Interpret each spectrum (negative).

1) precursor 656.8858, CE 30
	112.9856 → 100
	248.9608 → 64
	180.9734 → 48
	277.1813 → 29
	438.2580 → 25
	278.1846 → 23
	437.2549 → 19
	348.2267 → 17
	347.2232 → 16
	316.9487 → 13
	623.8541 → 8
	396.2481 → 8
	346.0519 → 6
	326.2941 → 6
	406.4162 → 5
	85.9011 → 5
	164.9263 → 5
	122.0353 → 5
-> Likely salt cluster ion: C10H10O20Na9-. (p = 0.64) The spectrum may be mixed. RT = 5.3 min

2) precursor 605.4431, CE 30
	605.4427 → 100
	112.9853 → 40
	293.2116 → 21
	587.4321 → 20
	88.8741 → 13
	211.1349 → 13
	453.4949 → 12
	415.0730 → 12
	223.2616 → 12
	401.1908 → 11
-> Ion formula probably C36H61O7-. The spectrum may be mixed. RT = 5.2 min

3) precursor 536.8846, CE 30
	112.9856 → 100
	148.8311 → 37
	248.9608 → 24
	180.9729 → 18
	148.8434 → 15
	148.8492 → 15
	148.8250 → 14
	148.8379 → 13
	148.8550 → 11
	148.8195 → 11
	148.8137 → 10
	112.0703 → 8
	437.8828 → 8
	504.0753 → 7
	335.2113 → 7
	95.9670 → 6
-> Likely inorganic or metal-containing ion. (p = 0.80). RT = 5.3 min

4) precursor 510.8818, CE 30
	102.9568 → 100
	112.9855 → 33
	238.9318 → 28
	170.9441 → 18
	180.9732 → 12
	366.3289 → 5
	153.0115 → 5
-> Likely inorganic or metal-containing ion. (p = 0.80). RT = 5.3 min

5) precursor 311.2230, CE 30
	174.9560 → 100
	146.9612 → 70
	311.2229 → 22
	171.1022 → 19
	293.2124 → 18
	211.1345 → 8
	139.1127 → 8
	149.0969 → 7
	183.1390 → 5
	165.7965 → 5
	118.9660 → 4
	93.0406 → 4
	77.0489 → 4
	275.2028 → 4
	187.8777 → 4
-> Ion formula probably C18H31O4-. Much of the strong signal is not assigned to this ion. The spectrum may be mixed. RT = 5.2 min

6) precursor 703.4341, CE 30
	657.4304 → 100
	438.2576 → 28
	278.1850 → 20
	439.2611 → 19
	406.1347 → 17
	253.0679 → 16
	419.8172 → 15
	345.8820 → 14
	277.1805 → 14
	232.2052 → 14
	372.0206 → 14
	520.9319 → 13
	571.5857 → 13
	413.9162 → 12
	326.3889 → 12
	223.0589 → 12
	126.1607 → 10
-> The ion is C40H61O10-. What was isolated is the M+2 isotope of that ion. RT = 5.3 min

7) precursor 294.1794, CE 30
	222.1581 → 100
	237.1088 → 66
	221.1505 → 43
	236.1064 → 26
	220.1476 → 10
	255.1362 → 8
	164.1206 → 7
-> The ion is C17H25O4-. What was isolated is the M+1 isotope of that ion. RT = 5.2 min

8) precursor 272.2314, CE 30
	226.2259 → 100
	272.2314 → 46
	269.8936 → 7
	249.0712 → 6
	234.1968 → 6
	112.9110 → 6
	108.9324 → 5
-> The ion is C16H31O3-. What was isolated is the M+1 isotope of that ion. RT = 5.3 min

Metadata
Organism: Helicoverpa armigera
MS platform: Thermo Fusion Tribrid Orbitrap
Sample metadata: medium: artificial diet; material: whole larvae; method: negative mode; time: mid response (12-24 h); treatment: artificial diet with rCanPI-7 protease inhibitor; sample source: Mid
Study: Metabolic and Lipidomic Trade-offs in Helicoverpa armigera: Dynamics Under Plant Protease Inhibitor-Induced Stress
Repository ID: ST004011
